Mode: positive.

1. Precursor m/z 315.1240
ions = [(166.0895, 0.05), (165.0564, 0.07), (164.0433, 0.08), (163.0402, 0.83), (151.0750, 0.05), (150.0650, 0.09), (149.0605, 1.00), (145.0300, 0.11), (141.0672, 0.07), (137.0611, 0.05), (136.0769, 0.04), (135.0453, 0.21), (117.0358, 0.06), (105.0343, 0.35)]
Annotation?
Likely formula C18H18O5 ([M+H]+, ion C18H19O5+). Elutes at 45 s.
Annotated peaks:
  m/z 105.0343 C7H5O+
  m/z 135.0453 C8H7O2+
  m/z 137.0611 C8H9O2+
  m/z 145.0300 C9H5O2+
  m/z 149.0605 C9H9O2+
  m/z 163.0402 C9H7O3+
  m/z 165.0564 C9H9O3+

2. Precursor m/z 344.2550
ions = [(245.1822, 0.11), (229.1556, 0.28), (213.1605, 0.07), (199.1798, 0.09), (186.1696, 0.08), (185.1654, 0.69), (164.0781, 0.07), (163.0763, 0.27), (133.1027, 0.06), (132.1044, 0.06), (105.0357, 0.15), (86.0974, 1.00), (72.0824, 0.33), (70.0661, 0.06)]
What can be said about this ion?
Tentatively Val-Leu-Ile, CCC(C)C(NC(=O)C(CC(C)C)NC(=O)C(N)C(C)C)C(=O)O or a related isomer (C17H33N3O4, [M+H]+). Class: Polypeptides. Elutes at 217 s.
Annotated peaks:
  m/z 70.0661 C4H8N+
  m/z 86.0974 C5H12N+
  m/z 133.1027 C10H13+
  m/z 163.0763 C10H11O2+
  m/z 185.1654 C10H21N2O+
  m/z 213.1605 C11H21N2O2+
  m/z 229.1556 C11H21N2O3+
Ranked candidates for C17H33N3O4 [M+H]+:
  Val-Ile-Ile, CCC(C)C(NC(=O)C(NC(=O)C(N)C(C)C)C(C)CC)C(=O)O: 0.06
  Val-Ile-Leu, CCC(C)C(NC(=O)C(N)C(C)C)C(=O)NC(CC(C)C)C(=O)O: 0.04
  Val-Leu-Ile, CCC(C)C(NC(=O)C(CC(C)C)NC(=O)C(N)C(C)C)C(=O)O: 0.03
  none of these: 0.87

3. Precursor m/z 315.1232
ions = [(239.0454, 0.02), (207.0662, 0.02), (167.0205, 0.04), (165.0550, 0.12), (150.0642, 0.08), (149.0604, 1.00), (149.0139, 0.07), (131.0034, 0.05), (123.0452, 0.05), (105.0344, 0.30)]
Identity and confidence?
[M+H]+ of C18H18O5; probably Diethylene glycol dibenzoate, O=C(OCCOCCOC(=O)c1ccccc1)c1ccccc1 or a near isomer. Elutes at 165 s.
Annotated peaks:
  m/z 105.0344 C7H5O+
  m/z 123.0452 C7H7O2+
  m/z 149.0604 C9H9O2+
  m/z 165.0550 C9H9O3+
Ranked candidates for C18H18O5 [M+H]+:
  Diethylene glycol dibenzoate, O=C(OCCOCCOC(=O)c1ccccc1)c1ccccc1: 0.41
  none of these: 0.59

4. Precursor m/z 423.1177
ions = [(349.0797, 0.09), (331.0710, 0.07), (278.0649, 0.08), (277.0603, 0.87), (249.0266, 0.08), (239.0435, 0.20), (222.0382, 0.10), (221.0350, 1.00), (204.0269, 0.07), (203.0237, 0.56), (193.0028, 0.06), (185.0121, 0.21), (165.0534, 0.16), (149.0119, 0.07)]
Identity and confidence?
Precursor loses C6H10O4 to 277.0603. Formula candidates: C20H20N2NaO7+ (92% of fragment height). Elutes at 90 s.

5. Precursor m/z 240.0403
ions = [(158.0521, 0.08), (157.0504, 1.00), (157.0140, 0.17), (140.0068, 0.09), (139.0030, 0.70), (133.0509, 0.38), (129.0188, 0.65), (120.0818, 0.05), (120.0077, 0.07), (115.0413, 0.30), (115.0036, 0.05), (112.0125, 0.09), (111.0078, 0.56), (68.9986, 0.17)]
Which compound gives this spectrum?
Low-mass fragments fit 115.0036 C4H3O4+. Elutes at 49 s.

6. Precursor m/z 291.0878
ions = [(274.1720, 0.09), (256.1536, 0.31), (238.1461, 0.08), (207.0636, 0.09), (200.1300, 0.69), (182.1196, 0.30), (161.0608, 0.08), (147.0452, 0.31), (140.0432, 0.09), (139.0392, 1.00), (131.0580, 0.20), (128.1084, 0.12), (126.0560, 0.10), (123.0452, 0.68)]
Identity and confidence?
[M+H]+ of C15H14O6; best candidate, uncertain: epicatechin, Oc1cc(O)c2c(c1)OC(c1ccc(O)c(O)c1)C(O)C2. Class: Flavonoids. Elutes at 181 s.
Annotated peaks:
  m/z 123.0452 C7H7O2+
  m/z 139.0392 C7H7O3+
  m/z 147.0452 C9H7O2+
  m/z 161.0608 C10H9O2+
Ranked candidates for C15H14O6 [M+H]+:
  epicatechin, Oc1cc(O)c2c(c1)OC(c1ccc(O)c(O)c1)C(O)C2: 0.58
  3`,4,4`,5,7-Pentahydroxyflavan, Oc1cc(O)c2c(c1)OC(c1ccc(O)c(O)c1)CC2O: 0.05
  none of these: 0.37

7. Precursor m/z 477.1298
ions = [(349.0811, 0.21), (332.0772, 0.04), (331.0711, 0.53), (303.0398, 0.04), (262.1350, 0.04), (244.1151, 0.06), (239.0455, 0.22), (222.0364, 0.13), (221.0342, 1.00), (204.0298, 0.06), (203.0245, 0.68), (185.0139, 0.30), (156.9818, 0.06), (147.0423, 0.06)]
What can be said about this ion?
Likely metal adduct ion. Elutes at 91 s.

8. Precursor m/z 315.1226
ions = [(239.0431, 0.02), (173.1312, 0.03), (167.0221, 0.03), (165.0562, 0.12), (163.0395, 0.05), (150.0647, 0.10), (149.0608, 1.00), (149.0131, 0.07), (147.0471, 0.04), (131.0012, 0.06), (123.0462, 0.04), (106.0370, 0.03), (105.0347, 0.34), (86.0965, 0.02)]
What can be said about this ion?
[M+H]+ of C18H18O5; probably Diethylene glycol dibenzoate, O=C(OCCOCCOC(=O)c1ccccc1)c1ccccc1 or a near isomer. Elutes at 134 s.
Annotated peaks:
  m/z 105.0347 C7H5O+
  m/z 149.0608 C9H9O2+
  m/z 163.0395 C9H7O3+
  m/z 165.0562 C9H9O3+
Ranked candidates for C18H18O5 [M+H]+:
  Diethylene glycol dibenzoate, O=C(OCCOCCOC(=O)c1ccccc1)c1ccccc1: 0.41
  none of these: 0.59

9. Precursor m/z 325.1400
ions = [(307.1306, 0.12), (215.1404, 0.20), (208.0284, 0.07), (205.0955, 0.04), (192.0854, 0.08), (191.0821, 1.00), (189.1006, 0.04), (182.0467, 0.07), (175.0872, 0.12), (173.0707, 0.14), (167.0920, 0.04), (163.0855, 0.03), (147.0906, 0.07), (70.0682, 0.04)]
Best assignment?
[M+H]+ of C15H20N2O6, probably Quinoxalinedione + 2Methyl +, Cc1cc2[nH]c(=O)c(=O)n(CC(O)C(O)C(O)CO)c2cc1C. Class: Diazanaphthalenes. Elutes at 192 s.
Annotated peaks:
  m/z 175.0872 C10H11N2O+
  m/z 182.0467 C8H8NO4+
  m/z 191.0821 C10H11N2O2+ (*n1c(=O)c(=O)[nH]c2cc(C)c(C)cc21)
  m/z 307.1306 C15H19N2O5+
Ranked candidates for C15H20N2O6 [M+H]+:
  Quinoxalinedione + 2Methyl +, Cc1cc2[nH]c(=O)c(=O)n(CC(O)C(O)C(O)CO)c2cc1C: 0.76
  Cc1cc2[nH]c(=O)c(=O)[nH]c2c(CC(O)C(O)C(O)CO)c1C: 0.05
  none of these: 0.19

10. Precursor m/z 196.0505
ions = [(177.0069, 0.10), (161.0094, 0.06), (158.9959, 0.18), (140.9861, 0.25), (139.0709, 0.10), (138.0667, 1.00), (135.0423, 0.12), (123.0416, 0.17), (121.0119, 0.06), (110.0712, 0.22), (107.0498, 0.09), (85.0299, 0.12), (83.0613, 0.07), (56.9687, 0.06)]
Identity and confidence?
Low-mass fragments fit 83.0613 C4H7N2+. Elutes at 73 s.

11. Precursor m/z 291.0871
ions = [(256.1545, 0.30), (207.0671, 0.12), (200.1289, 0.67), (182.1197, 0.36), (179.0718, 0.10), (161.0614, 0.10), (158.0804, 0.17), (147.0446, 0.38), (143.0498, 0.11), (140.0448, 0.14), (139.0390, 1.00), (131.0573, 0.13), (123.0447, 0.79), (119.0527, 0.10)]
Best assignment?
[M+H]+ of C15H14O6; best candidate, uncertain: epicatechin, Oc1cc(O)c2c(c1)OC(c1ccc(O)c(O)c1)C(O)C2. Class: Flavonoids. Elutes at 183 s.
Annotated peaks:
  m/z 123.0447 C7H7O2+
  m/z 139.0390 C7H7O3+
  m/z 143.0498 C10H7O+
  m/z 147.0446 C9H7O2+
  m/z 161.0614 C10H9O2+
  m/z 179.0718 C10H11O3+
  m/z 207.0671 C11H11O4+
Ranked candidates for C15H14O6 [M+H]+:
  epicatechin, Oc1cc(O)c2c(c1)OC(c1ccc(O)c(O)c1)C(O)C2: 0.58
  3`,4,4`,5,7-Pentahydroxyflavan, Oc1cc(O)c2c(c1)OC(c1ccc(O)c(O)c1)CC2O: 0.05
  none of these: 0.37

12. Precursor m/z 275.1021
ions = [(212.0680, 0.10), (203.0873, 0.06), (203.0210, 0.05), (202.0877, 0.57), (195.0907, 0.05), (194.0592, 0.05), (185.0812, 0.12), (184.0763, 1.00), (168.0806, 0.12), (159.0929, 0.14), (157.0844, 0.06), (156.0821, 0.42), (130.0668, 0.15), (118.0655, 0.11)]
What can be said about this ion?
Low-mass fragments fit 159.0929 C10H11N2+, 156.0821 C11H10N+, 130.0668 C9H8N+, 118.0655 C8H8N+. Often a marker: 130.0668 (indole methylene); isomers are possible. Formula candidates: C14H15N2O4+ (68% of fragment height). Elutes at 184 s.

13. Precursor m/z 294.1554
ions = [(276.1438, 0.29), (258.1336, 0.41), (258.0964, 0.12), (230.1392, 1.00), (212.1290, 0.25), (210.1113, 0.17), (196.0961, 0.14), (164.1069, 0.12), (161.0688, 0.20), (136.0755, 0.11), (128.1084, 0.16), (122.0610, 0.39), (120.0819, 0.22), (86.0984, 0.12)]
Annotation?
Likely formula C12H23NO7 ([M+H]+, ion C12H24NO7+). Elutes at 25 s.
Annotated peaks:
  m/z 120.0819 C8H10N+
  m/z 122.0610 C7H8NO+
  m/z 128.1084 C7H14NO+
  m/z 136.0755 C8H10NO+
  m/z 212.1290 C11H18NO3+
  m/z 230.1392 C11H20NO4+

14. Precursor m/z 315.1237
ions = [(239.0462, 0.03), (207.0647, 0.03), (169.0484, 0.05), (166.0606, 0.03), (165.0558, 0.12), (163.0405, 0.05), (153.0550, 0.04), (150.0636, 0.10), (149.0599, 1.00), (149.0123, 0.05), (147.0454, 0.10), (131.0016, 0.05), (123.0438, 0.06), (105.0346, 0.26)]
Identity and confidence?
[M+H]+ of C18H18O5; probably Diethylene glycol dibenzoate, O=C(OCCOCCOC(=O)c1ccccc1)c1ccccc1 or a near isomer. Elutes at 101 s.
Annotated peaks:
  m/z 105.0346 C7H5O+
  m/z 123.0438 C7H7O2+
  m/z 147.0454 C9H7O2+
  m/z 149.0599 C9H9O2+
  m/z 153.0550 C8H9O3+
  m/z 163.0405 C9H7O3+
  m/z 165.0558 C9H9O3+
Ranked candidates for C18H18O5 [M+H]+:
  Diethylene glycol dibenzoate, O=C(OCCOCCOC(=O)c1ccccc1)c1ccccc1: 0.40
  none of these: 0.60

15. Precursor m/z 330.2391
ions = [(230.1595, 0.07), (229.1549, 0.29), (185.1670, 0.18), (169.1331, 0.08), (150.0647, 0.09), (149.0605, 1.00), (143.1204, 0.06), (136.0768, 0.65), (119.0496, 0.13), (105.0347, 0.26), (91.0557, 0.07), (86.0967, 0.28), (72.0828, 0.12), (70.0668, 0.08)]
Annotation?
Low-mass fragments fit 86.0967 C5H12N+. Often a marker: 86.0967 (leucine or isoleucine immonium); isomers are possible. Elutes at 184 s.

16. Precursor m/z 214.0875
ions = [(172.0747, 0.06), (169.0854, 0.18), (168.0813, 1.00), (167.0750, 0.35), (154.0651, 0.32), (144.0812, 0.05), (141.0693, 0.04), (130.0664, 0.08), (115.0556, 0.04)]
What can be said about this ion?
Ion formula probably C13H12NO2+. This spectrum alone may not be enough to confirm it. Elutes at 106 s.
Annotated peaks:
  m/z 115.0556 C9H7+
  m/z 130.0664 C9H8N+
  m/z 144.0812 C10H10N+
  m/z 154.0651 C11H8N+
  m/z 168.0813 C12H10N+

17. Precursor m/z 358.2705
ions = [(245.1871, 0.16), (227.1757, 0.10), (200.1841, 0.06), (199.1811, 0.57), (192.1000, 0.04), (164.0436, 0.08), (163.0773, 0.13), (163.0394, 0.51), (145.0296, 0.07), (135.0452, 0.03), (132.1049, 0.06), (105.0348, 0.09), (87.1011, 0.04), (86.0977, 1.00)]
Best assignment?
Likely formula C18H35N3O4 ([M+H]+, ion C18H36N3O4+). Elutes at 232 s.
Annotated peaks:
  m/z 86.0977 C5H12N+
  m/z 105.0348 C7H5O+
  m/z 145.0296 C9H5O2+
  m/z 163.0394 C9H7O3+
  m/z 163.0773 C10H11O2+
  m/z 199.1811 C11H23N2O+
  m/z 227.1757 C12H23N2O2+
  m/z 245.1871 C12H25N2O3+
Ranked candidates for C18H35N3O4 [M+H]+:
  Leu-leu-leu, CC(C)CC(N)C(=O)NC(CC(C)C)C(=O)NC(CC(C)C)C(=O)O: 0.15
  Ile-Ile-Ile, CCC(C)C(N)C(=O)NC(C(=O)NC(C(=O)O)C(C)CC)C(C)CC: 0.04
  none of these: 0.81

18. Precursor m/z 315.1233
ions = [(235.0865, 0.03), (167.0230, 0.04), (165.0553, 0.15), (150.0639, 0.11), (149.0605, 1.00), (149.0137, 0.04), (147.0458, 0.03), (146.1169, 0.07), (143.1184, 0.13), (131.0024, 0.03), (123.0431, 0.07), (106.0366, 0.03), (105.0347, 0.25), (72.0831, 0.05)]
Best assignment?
[M+H]+ of C18H18O5, probably Diethylene glycol dibenzoate, O=C(OCCOCCOC(=O)c1ccccc1)c1ccccc1. This scan alone may not settle the call. Elutes at 224 s.
Annotated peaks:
  m/z 105.0347 C7H5O+ benzoyl
  m/z 149.0605 C9H9O2+ (*CCOC(=O)c1ccccc1)
  m/z 165.0553 C9H9O3+ (*OCCOC(=O)c1ccccc1)
Ranked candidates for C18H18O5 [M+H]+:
  Diethylene glycol dibenzoate, O=C(OCCOCCOC(=O)c1ccccc1)c1ccccc1: 0.77
  none of these: 0.23

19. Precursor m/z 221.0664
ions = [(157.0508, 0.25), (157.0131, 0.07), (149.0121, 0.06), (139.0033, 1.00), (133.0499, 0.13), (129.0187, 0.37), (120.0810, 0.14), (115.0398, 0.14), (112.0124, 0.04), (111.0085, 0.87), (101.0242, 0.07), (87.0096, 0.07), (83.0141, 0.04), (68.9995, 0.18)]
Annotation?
Precursor loses CH2O2 + H2O to 157.0508. Formula candidates: C8H13O7+ (61% of fragment height). If right, neutral C8H12O7, [M+H]+. Under C8H13O7+: assigned ions: 157.0508 C7H9O4+, 133.0499 C5H9O4+, 129.0187 C5H5O4+, 115.0398 C5H7O3+, 111.0085 C5H3O3+, 101.0242 C4H5O3+, 83.0141 C4H3O2+. Elutes at 52 s.

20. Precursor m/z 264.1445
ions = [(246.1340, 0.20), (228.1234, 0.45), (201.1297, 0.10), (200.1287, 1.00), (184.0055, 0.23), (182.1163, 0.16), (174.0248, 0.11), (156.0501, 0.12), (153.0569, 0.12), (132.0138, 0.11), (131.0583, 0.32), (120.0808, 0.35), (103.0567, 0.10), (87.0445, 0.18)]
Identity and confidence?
Likely formula C11H21NO6 ([M+H]+, ion C11H22NO6+). Class: Carboxylic acids and derivatives. This scan alone may not settle the call. Elutes at 29 s.
Annotated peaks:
  m/z 87.0445 C4H7O2+
  m/z 120.0808 C8H10N+
  m/z 200.1287 C10H18NO3+
  m/z 228.1234 C11H18NO4+
  m/z 246.1340 C11H20NO5+
Ranked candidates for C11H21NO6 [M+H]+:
  CC(C)CC(NCC(=O)C(O)C(O)CO)C(=O)O: 0.17
  CC(C)CC(NCC1(O)OCC(O)C1O)C(=O)O (in silico): 0.15
  none of these: 0.68

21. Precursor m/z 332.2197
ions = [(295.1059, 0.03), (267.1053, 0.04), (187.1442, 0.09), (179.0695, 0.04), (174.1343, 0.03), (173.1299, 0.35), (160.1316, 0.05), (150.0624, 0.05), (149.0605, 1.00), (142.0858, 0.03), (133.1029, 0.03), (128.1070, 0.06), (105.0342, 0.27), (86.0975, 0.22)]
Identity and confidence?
Likely formula C15H29N3O5 ([M+H]+, ion C15H30N3O5+). This scan alone may not settle the call. Elutes at 206 s.
Annotated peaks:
  m/z 86.0975 C5H12N+
  m/z 105.0342 C7H5O+
  m/z 128.1070 C7H14NO+
  m/z 149.0605 C9H9O2+
  m/z 173.1299 C8H17N2O2+
  m/z 187.1442 C9H19N2O2+
Ranked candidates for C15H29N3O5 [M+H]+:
  Ser-Leu-Leu, CC(C)CC(NC(=O)C(CC(C)C)NC(=O)C(N)CO)C(=O)O: 0.14
  Ser-Ile-Leu, CCC(C)C(NC(=O)C(N)CO)C(=O)NC(CC(C)C)C(=O)O: 0.04
  Ser-Leu-Ile, CCC(C)C(NC(=O)C(CC(C)C)NC(=O)C(N)CO)C(=O)O: 0.04
  Ser-Ile-Ile, CCC(C)C(NC(=O)C(NC(=O)C(N)CO)C(C)CC)C(=O)O: 0.03
  none of these: 0.75

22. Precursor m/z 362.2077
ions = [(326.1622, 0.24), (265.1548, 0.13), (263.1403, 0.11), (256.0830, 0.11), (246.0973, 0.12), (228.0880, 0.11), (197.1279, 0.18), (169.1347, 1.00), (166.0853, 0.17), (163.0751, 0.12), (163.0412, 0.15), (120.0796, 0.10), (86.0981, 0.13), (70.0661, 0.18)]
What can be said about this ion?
Low-mass fragments fit 169.1347 C9H17N2O+, 70.0661 C4H8N+. Often a marker: 70.0661 (proline immonium); isomers are possible. Elutes at 207 s.

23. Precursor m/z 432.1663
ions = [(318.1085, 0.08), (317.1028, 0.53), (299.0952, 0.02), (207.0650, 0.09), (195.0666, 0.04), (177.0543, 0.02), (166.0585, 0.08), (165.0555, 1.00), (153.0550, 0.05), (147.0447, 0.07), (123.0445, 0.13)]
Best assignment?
Ion formula probably C22H26NO8+. Elutes at 195 s.
Annotated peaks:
  m/z 123.0445 C7H7O2+
  m/z 147.0447 C9H7O2+
  m/z 153.0550 C8H9O3+
  m/z 165.0555 C9H9O3+
  m/z 195.0666 C10H11O4+
  m/z 317.1028 C17H17O6+

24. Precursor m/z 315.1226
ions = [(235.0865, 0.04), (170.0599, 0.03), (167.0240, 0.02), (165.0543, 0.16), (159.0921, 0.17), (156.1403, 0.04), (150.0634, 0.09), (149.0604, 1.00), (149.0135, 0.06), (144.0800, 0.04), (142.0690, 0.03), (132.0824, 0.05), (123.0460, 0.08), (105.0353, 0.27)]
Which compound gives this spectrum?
[M+H]+ of C18H18O5, probably Diethylene glycol dibenzoate, O=C(OCCOCCOC(=O)c1ccccc1)c1ccccc1. This scan alone may not settle the call. Elutes at 226 s.
Annotated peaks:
  m/z 149.0604 C9H9O2+ (*CCOC(=O)c1ccccc1)
Ranked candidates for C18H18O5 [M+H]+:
  Diethylene glycol dibenzoate, O=C(OCCOCCOC(=O)c1ccccc1)c1ccccc1: 0.77
  none of these: 0.23

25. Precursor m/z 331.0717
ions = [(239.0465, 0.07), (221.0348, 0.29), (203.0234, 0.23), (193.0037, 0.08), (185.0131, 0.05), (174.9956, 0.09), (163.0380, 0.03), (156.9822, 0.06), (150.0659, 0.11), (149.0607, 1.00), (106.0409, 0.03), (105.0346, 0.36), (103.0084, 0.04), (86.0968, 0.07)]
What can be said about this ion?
Probably not a sample metabolite as such: calcium adduct ion, CaC12H19O8+. Elutes at 90 s.

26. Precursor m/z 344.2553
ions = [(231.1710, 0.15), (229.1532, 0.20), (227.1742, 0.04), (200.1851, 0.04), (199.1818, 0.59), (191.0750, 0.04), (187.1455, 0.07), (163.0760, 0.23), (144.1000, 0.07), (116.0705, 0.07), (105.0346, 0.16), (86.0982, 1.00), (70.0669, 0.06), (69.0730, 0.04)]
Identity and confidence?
The ion is C17H34N3O4+. This scan alone may not settle the call. Elutes at 209 s.

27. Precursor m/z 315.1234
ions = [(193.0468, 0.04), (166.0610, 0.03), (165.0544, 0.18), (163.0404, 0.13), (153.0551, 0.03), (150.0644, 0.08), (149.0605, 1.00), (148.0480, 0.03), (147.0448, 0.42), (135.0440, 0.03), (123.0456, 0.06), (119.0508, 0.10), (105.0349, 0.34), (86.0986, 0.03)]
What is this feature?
[M+H]+ of C18H18O5; probably Diethylene glycol dibenzoate, O=C(OCCOCCOC(=O)c1ccccc1)c1ccccc1 or a near isomer. Elutes at 76 s.
Annotated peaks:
  m/z 105.0349 C7H5O+
  m/z 119.0508 C8H7O+
  m/z 123.0456 C7H7O2+
  m/z 147.0448 C9H7O2+
  m/z 149.0605 C9H9O2+
  m/z 163.0404 C9H7O3+
Ranked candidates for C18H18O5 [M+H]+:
  Diethylene glycol dibenzoate, O=C(OCCOCCOC(=O)c1ccccc1)c1ccccc1: 0.39
  none of these: 0.61

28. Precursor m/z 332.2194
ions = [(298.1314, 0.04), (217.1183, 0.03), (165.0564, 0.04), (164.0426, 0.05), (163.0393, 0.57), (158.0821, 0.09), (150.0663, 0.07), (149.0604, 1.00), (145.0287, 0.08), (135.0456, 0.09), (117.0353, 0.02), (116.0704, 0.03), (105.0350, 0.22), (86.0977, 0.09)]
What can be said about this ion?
Likely formula C15H29N3O5 ([M+H]+, ion C15H30N3O5+). Elutes at 57 s.
Annotated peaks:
  m/z 86.0977 C5H12N+
  m/z 105.0350 C7H5O+
  m/z 135.0456 C8H7O2+
  m/z 145.0287 C9H5O2+
  m/z 149.0604 C9H9O2+
  m/z 158.0821 C7H12NO3+
  m/z 163.0393 C9H7O3+

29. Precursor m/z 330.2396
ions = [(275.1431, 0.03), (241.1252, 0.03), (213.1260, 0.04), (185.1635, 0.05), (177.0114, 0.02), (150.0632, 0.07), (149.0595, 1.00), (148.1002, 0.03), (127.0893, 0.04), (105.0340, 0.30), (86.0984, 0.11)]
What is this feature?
Likely formula C16H31N3O4 ([M+H]+, ion C16H32N3O4+). This scan alone may not settle the call. Elutes at 195 s.
Annotated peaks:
  m/z 105.0340 C7H5O+
  m/z 149.0595 C7H7N3O+•
Ranked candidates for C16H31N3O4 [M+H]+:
  Val-Val-Ile, CCC(C)C(NC(=O)C(NC(=O)C(N)C(C)C)C(C)C)C(=O)O: 0.06
  Val-Val-Leu, CC(C)CC(NC(=O)C(NC(=O)C(N)C(C)C)C(C)C)C(=O)O: 0.04
  none of these: 0.90

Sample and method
Source given for the study: food fermentation metagenome
MS platform: maXis
Study design: Untargeted LC-MS/MS metabolomics of commercial and homemade fermented beverages and related liquid foods (beer, wine, kombucha, spirits, kefir and others) from the Global FoodOmics project. Samples differ by product type and there is no experimental intervention.
Preparation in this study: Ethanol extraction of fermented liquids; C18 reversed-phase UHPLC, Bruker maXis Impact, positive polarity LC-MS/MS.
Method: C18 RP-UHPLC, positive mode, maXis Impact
Extract: ethanol
Study: GFOP - Food - Plate3 fermentedLQ
Accession: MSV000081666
